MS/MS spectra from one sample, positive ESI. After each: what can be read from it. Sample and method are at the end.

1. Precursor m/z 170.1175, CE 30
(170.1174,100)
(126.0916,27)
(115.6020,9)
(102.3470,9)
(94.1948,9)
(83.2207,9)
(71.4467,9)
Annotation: The ion is C9H16NO2+. A better scan would help confirm this. The spectrum may be mixed. RT 0.1 min.

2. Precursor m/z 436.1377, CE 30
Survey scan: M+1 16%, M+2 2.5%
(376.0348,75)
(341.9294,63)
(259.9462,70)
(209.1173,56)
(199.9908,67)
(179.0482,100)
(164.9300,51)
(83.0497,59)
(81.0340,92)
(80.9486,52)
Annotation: No confident match or formula. RT 0.2 min.

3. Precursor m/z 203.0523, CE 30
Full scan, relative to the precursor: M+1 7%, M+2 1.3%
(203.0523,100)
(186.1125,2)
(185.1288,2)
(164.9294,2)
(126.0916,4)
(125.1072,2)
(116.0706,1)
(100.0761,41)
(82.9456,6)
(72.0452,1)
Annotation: Ion formula probably C6H12NaO6+. RT 0.2 min.

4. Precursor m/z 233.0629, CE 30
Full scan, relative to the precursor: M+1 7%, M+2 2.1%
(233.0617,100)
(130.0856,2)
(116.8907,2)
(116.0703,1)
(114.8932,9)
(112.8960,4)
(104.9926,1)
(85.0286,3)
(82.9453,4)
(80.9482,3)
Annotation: No annotation. RT 0.3 min.

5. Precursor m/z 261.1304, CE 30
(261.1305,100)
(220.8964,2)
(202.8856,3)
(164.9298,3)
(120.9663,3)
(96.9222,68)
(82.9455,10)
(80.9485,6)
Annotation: Reads as inorganic or metal-containing ion. (p = 0.80) The spectrum may be mixed. RT 0.3 min.

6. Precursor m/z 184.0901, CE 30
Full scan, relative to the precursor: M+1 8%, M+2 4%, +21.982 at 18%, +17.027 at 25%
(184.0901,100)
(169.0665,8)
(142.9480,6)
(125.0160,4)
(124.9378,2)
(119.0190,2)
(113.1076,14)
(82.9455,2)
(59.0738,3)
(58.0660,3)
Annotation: Neutral losses: C3H9N to 125.0160. RT 0.3 min.

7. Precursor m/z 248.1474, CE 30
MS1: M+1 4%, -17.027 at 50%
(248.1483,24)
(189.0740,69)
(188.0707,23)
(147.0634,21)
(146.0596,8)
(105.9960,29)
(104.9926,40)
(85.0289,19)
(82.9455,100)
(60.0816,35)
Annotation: Neutral losses: C3H9N to 189.0740. RT 0.3 min.

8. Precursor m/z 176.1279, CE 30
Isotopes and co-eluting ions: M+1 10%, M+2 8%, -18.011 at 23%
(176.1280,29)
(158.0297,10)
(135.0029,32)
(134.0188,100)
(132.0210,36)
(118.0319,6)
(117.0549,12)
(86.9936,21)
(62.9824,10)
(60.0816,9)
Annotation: Neutral losses: C3H9N to 117.0549. RT 0.3 min.

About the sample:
Sample origin: Homo sapiens
Acquired on: Thermo Q Exactive Orbitrap
Study design: Human CD34+ derived erythroid cells were CRISPR edited to delete GLUT1 (SLC2A1) or given a non-targeting guide, then differentiated into reticulocytes. Metabolomics and lipidomics were run to find metabolic changes from GLUT1 absence.
Extract: MeOH:MeCN:H2O (5:3:2)
Method: lipidomics, positive mode
Material: cultured CD34+-derived reticulocytes
Study: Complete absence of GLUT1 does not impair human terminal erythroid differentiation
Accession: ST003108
